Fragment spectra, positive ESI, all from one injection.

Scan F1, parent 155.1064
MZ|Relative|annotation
55.054|17.7|C4H7+
57.034|17.4|C3H5O+ loss of C6H10O
57.070|11.7|C4H9+ loss of C5H6O2
67.054|100.0|C5H7+ loss of C4H8O2
69.070|13.3|C5H9+ loss of C4H6O2
71.013|10.5|C3H3O2+ loss of C6H12
71.049|14.8|C4H7O+ loss of C5H8O
81.033|17.2|C5H5O+ loss of C4H10O
81.070|32.8|C6H9+ loss of C3H6O2
83.085|12.0|C6H11+ loss of C3H4O2
85.028|14.2|C4H5O2+ loss of C5H10
85.065|8.5|C5H9O+ loss of C4H6O
86.096|7.9|
93.070|9.9|C7H9+ loss of C2H6O2
95.049|14.1|C6H7O+ loss of C3H8O
95.085|40.2|C7H11+ loss of C2H4O2
99.044|10.0|C5H7O2+ loss of C4H8
109.028|14.4|
109.065|12.5|C7H9O+ loss of C2H6O
109.101|65.0|C8H13+ loss of CH2O2
111.080|11.0|C7H11O+ loss of C2H4O
113.963|12.4|
127.039|11.0|
128.107|21.8|
131.974|8.6|
137.023|9.7|
137.096|13.0|C9H13O+ loss of H2O
155.106|19.8|C9H15O2+ precursor
ID: Likely formula C9H14O2 ([M+H]+, ion C9H15O2+). Estimated probability 0.82. Elutes at 4 s.

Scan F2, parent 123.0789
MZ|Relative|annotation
55.054|4.4|C4H7+ loss of C4H4O
57.070|2.5|
67.054|31.4|C5H7+ loss of C3H4O
79.054|19.6|C6H7+ loss of C2H4O
80.049|2.9|
81.070|76.9|C6H9+ loss of C2H2O
82.052|100.0|
82.073|3.3|
83.056|3.1|
95.049|33.0|C6H7O+ loss of C2H4
95.085|12.6|C7H11+ loss of CO
96.044|6.8|
105.033|3.0|
123.080|13.4|C8H11O+ precursor
ID: Composition C8H11O+; not identified further. Estimated probability 0.92. Elutes at 5 s.

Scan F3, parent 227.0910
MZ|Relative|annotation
55.054|5.4|C4H7+
57.070|5.2|C4H9+
67.054|2.7|
69.070|9.1|C5H9+
71.085|2.7|
72.937|2.7|
81.070|4.3|C6H9+
83.049|2.4|
83.085|6.5|C6H11+
93.069|2.9|
95.085|5.2|C7H11+
97.064|2.9|
97.101|5.3|C7H13+
107.085|4.0|
109.101|3.5|
111.117|2.5|
113.963|28.9|
121.101|3.1|
128.034|3.5|
131.974|19.0|
135.117|4.3|
139.075|2.4|
163.111|2.7|
167.070|100.0|C9H11O3+ loss of C2H4O2
168.073|3.3|
183.065|4.0|C9H11O4+ loss of C2H4O
209.115|3.2|
227.090|26.0|C11H15O5+ precursor
ID: Likely formula C11H14O5 ([M+H]+, ion C11H15O5+). Estimated probability 0.75. Elutes at 7 s.

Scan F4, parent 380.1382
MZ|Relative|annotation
55.055|0.9|
57.070|1.1|
67.054|1.6|C5H7+
69.070|1.4|
71.085|0.9|
81.070|1.5|C6H9+
83.085|1.1|
91.054|9.8|C7H7+ benzyl/tropylium
95.085|2.8|
97.117|0.8|
107.085|1.2|
109.101|1.7|
120.044|1.1|
121.101|1.0|
130.065|1.0|
132.080|13.8|C9H10N+
133.101|0.8|
145.102|1.1|
146.023|1.3|
204.081|1.2|C15H10N+
249.064|0.9|
288.076|1.1|
321.100|1.4|
323.117|30.1|C22H15N2O+ loss of C2H3NO
324.120|5.5|
349.098|1.4|
378.143|0.9|
380.138|100.0|C24H18N3O2+ precursor
ID: [M+H]+ of C24H17N3O2, probably Benzomalvin B, CN1C(=O)c2ccccc2-n2c(nc3ccccc3c2=O)C1=Cc1ccccc1. Likely class: Pyrimidodiazepines. Estimated probability 0.81. Elutes at 9 s.
Ranked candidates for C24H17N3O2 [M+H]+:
- Benzomalvin B, CN1C(=O)c2ccccc2-n2c(nc3ccccc3c2=O)C1=Cc1ccccc1: 0.81
- not listed: 0.19

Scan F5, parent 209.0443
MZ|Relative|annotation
79.054|3.4|
81.070|5.4|
83.049|4.5|
93.070|5.3|C7H9+
95.085|4.9|
107.085|6.1|
109.101|3.5|
120.081|4.1|
121.065|5.1|C8H9O+ loss of C2O4
121.101|4.5|
135.044|3.9|
135.080|4.7|
135.117|4.4|
139.039|4.3|C7H7O3+ loss of C3H2O2
145.101|3.8|
149.023|100.0|C8H5O3+ loss of C2H4O2
149.059|7.8|
150.027|4.8|
151.039|18.7|C8H7O3+ loss of C2H2O2
163.039|3.5|
163.075|6.0|
163.111|6.1|
167.070|15.8|
168.064|4.0|
181.049|6.3|C9H9O4+ loss of CO
191.070|14.7|
191.106|4.5|
209.044|14.5|C10H9O5+ precursor
ID: Best ion formula, uncertain: C10H9O5+. Estimated probability 0.59. Elutes at 9 s.
Ranked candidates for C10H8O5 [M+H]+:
- methyl 2-(1,3-benzodioxol-5-yl)-2-oxoacetate, COC(=O)C(=O)c1ccc2c(c1)OCO2: 0.20
- not listed: 0.80

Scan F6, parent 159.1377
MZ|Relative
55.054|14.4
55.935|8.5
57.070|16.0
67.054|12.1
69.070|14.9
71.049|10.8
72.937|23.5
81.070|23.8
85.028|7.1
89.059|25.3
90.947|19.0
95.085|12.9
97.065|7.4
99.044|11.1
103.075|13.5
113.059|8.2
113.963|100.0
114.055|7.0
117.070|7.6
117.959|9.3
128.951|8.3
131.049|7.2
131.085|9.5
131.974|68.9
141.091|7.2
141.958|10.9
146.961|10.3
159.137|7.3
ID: Likely formula C9H18O2 ([M+H]+, ion C9H19O2+). Much of the strong signal is not assigned to this ion. Elutes at 9 s.

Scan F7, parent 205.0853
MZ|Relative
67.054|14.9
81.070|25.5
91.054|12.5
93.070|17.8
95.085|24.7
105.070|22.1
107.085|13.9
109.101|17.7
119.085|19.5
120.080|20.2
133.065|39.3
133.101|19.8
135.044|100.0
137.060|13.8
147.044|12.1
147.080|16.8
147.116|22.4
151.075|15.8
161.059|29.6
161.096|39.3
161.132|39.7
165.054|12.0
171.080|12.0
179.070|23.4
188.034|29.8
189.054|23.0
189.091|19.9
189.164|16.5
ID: Precursor loses CO2 to 161.096, C3H2O3 to 119.085. Fragments with one fitting formula: 137.060 C8H9O2+, 133.101 C10H13+, 119.085 C9H11+, 107.085 C8H11+, 105.070 C8H9+, 95.085 C7H11+, 93.070 C7H9+, 91.054 C7H7+, 81.070 C6H9+, 67.054 C5H7+. Elutes at 10 s.

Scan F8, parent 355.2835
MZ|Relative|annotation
57.070|42.6|C4H9+
67.054|52.6|C5H7+
69.070|37.6|C5H9+
71.085|23.2|C5H11+
73.047|31.4|
81.070|100.0|C6H9+
83.085|36.3|C6H11+
85.101|11.7|C6H13+
91.057|72.1|
93.069|10.5|C7H9+
95.085|88.9|C7H11+
97.065|10.3|C6H9O+
97.101|36.2|C7H13+
99.080|13.5|C6H11O+
107.085|13.1|C8H11+
109.101|63.9|C8H13+
119.085|9.7|C9H11+
121.101|40.7|C9H13+
123.117|26.7|C9H15+
133.101|14.2|C10H13+
135.116|15.3|C10H15+
147.116|11.0|C11H15+
149.132|15.3|C11H17+
161.133|10.3|C12H17+
163.147|12.5|C12H19+
245.226|39.3|C18H29+
263.236|43.5|C18H31O+ loss of C3H8O3
285.010|56.3|
ID: Likely formula C21H38O4 ([M+H]+, ion C21H39O4+). Likely class: Glycerolipids. Estimated probability 0.82. Elutes at 10 s.

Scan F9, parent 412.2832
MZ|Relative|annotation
57.070|4.8|C4H9+
69.070|20.0|C5H9+
81.070|5.3|C6H9+
83.085|5.4|C6H11+
95.085|11.1|C7H11+
97.065|14.5|C6H9O+
97.101|5.1|C7H13+
107.085|4.7|C8H11+
109.064|9.7|C7H9O+
109.101|11.0|C8H13+
119.085|4.9|C9H11+
143.086|7.9|C11H11+
159.117|7.5|C12H15+
170.118|11.6|C9H16NO2+
182.117|74.7|C10H16NO2+
196.097|9.0|C10H14NO3+
196.133|9.9|C11H18NO2+
201.164|4.9|C15H21+
213.164|19.7|C16H21+
214.107|100.0|
215.111|4.8|
224.164|10.6|C13H22NO2+
231.174|11.4|C16H23O+
253.195|10.4|C19H25+
269.189|10.1|C19H25O+
384.288|10.0|C25H38NO2+ loss of CO
394.273|23.8|C26H36NO2+ loss of H2O
412.283|42.9|C26H38NO3+ precursor
ID: Composition C26H38NO3+; not identified further. Estimated probability 0.99. Elutes at 11 s.

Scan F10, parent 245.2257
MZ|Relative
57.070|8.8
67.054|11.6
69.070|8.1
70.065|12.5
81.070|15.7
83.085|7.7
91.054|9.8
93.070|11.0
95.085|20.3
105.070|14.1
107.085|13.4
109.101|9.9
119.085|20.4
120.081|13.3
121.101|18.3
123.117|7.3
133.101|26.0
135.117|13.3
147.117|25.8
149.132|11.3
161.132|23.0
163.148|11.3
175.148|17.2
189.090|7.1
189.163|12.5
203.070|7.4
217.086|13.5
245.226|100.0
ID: Precursor loses C4H8 to 189.163. Fragments with one fitting formula: 163.148 C12H19+, 161.132 C12H17+, 149.132 C11H17+, 147.117 C11H15+, 135.117 C10H15+, 133.101 C10H13+, 123.117 C9H15+, 121.101 C9H13+, 119.085 C9H11+, 109.101 C8H13+, 107.085 C8H11+, 105.070 C8H9+, 95.085 C7H11+, 93.070 C7H9+, 91.054 C7H7+, 83.085 C6H11+, 81.070 C6H9+, 69.070 C5H9+, 67.054 C5H7+, 57.070 C4H9+. Commonly read as 91.054 (benzyl or tropylium), though other structures fit. Elutes at 12 s.

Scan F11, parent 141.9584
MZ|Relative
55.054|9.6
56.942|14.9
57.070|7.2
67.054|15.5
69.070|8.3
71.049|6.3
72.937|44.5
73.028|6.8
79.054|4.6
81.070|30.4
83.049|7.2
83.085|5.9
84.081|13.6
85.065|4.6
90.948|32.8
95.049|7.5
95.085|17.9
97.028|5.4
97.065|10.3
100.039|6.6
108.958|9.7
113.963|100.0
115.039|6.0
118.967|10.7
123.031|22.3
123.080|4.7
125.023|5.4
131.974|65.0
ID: Likely inorganic or metal-containing ion. Estimated probability 0.80. Elutes at 12 s.

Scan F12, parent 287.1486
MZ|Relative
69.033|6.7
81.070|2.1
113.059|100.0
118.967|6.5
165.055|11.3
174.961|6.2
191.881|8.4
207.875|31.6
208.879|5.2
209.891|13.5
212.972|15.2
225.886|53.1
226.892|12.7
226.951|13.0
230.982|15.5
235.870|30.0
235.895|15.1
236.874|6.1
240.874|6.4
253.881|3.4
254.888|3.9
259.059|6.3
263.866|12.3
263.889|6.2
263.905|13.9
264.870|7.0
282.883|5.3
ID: Best ion formula, uncertain: C14H23O6+. Much of the strong signal is not assigned to this ion. Elutes at 13 s.

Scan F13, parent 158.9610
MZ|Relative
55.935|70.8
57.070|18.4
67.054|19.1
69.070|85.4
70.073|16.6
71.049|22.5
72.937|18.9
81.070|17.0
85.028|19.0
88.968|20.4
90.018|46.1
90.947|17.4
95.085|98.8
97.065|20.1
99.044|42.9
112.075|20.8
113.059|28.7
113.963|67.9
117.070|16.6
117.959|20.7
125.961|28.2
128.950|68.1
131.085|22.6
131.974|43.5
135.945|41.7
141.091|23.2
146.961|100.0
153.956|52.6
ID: Reads as iron adduct ion (FeC3H5NO3+). Estimated probability 0.97. Elutes at 14 s.

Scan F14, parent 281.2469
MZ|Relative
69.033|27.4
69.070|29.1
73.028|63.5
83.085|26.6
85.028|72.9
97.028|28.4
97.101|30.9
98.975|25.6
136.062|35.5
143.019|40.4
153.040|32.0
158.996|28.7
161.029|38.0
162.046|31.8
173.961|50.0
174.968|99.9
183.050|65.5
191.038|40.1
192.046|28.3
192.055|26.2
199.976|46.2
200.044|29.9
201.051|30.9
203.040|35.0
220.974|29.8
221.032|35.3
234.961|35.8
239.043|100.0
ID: Best ion formula, uncertain: C18H33O2+. A better scan would help confirm this. Much of the strong signal is not assigned to this ion. Elutes at 14 s.

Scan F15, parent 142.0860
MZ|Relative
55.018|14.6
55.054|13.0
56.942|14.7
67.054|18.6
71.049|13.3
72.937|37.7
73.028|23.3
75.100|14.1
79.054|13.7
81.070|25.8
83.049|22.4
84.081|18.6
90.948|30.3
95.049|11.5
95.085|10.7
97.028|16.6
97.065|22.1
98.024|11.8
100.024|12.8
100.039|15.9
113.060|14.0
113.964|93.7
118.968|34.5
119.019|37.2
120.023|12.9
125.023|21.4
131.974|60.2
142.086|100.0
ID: Best ion formula, uncertain: C7H12NO2+. Elutes at 15 s.

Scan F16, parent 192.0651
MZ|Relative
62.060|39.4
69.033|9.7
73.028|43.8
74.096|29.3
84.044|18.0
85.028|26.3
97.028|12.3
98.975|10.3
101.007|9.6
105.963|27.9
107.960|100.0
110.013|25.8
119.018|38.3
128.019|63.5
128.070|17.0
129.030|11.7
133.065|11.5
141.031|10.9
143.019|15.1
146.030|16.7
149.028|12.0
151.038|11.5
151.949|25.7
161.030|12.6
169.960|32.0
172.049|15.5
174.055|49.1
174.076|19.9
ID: Best ion formula, uncertain: C10H10NO3+. Elutes at 15 s.

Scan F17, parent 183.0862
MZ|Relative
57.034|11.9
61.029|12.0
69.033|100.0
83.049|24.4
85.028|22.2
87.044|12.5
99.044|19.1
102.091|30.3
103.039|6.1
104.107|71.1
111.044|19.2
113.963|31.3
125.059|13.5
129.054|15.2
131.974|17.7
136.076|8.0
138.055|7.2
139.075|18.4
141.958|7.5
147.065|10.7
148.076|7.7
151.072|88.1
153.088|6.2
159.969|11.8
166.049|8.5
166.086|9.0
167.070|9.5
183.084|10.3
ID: Tentatively Mannitol, OCC(O)C(O)C(O)C(O)CO or a related isomer (C6H14O6, [M+H]+). Elutes at 15 s.

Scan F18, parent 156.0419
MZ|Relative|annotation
55.054|2.0|
58.065|25.8|C3H8N+ loss of H3PO4
67.054|4.9|
69.070|2.7|
71.049|2.6|
72.937|3.1|
74.096|9.8|
83.049|4.2|
86.096|2.1|
97.028|2.1|
109.028|10.2|
109.101|2.3|
110.071|23.8|
111.044|2.9|
113.963|5.1|
127.039|82.5|
128.042|10.9|
128.107|7.4|
130.063|7.5|
131.974|2.3|
137.023|100.0|
138.026|18.6|
156.042|69.4|C3H11NO4P+ precursor
ID: Best ion formula, uncertain: C3H11NO4P+. This spectrum alone may not be enough to confirm it. Estimated probability 0.66. Elutes at 15 s.
Ranked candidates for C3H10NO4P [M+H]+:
- N-Methylethanolamine phosphate, CNCCOP(=O)(O)O: 0.26
- not listed: 0.74

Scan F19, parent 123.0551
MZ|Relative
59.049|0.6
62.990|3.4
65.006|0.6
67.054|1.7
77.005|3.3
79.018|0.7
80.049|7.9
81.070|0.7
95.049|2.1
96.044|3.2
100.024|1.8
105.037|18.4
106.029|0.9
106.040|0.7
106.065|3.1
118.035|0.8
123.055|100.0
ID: Nicotinamide, NC(=O)c1cccnc1; C6H6N2O, [M+H]+. No standard was run. Elutes at 16 s.

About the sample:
Species: Alternaria
Acquired on: Q Exactive
Preparation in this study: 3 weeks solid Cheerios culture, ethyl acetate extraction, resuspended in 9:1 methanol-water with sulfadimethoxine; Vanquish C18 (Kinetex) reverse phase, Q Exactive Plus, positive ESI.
Extract: ethyl acetate
Time: 3 weeks
Material: fungal culture extract
Method: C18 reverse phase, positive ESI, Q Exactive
Title: Chemical and Genetic Fungal Diversity
Tags: LCMS, ALTERNARIA
Accession: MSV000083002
